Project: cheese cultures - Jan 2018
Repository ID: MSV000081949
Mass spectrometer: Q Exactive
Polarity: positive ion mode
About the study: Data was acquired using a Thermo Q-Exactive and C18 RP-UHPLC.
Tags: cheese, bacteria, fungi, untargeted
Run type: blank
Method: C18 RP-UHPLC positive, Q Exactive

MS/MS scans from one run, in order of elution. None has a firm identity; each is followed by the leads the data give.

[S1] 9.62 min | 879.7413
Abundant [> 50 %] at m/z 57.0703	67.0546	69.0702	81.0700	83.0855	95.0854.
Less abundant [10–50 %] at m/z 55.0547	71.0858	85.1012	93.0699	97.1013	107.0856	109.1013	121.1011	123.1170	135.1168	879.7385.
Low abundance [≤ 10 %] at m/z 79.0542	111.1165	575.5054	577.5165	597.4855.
C55H100NaO6+; most likely C55H100O6 as [M+Na]+. No structure assigned. Estimated probability 0.90.
Peaks:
55.0547 C4H7+
57.0703 C4H9+
67.0546 C5H7+
69.0702 C5H9+
71.0858 C5H11+
79.0542 C6H7+
81.0700 C6H9+
83.0855 C6H11+
85.1012 C6H13+
93.0699 C7H9+
95.0854 C7H11+
97.1013 C7H13+
107.0856 C8H11+
109.1013 C8H13+
111.1165 C8H15+
121.1011 C9H13+
123.1170 C9H15+
135.1168 C10H15+
575.5054 C37H67O4+
879.7385 C55H100NaO6+ precursor

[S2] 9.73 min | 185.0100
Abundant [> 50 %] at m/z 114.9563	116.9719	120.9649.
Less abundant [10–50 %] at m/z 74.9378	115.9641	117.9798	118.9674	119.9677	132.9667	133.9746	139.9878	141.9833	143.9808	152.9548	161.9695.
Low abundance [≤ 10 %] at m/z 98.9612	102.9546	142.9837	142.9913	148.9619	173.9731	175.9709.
Likely inorganic or metal-containing ion. Estimated probability 0.80.

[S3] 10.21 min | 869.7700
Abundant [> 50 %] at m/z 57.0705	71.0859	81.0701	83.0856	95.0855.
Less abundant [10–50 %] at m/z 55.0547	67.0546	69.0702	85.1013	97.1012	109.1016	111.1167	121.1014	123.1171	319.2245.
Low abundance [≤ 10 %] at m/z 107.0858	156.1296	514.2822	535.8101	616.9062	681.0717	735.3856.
Small ions: 123.1171 C9H15+, 121.1014 C9H13+, 111.1167 C8H15+, 109.1016 C8H13+, 107.0858 C8H11+, 97.1012 C7H13+, 95.0855 C7H11+, 85.1013 C6H13+, 83.0856 C6H11+, 81.0701 C6H9+, 71.0859 C5H11+, 69.0702 C5H9+, 67.0546 C5H7+, 57.0705 C4H9+, 55.0547 C4H7+.

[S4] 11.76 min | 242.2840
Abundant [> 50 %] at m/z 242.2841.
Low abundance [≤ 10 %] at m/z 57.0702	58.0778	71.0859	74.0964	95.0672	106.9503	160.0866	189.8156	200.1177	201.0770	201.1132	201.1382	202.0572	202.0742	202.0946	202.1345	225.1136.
Tentative composition C16H36N+.
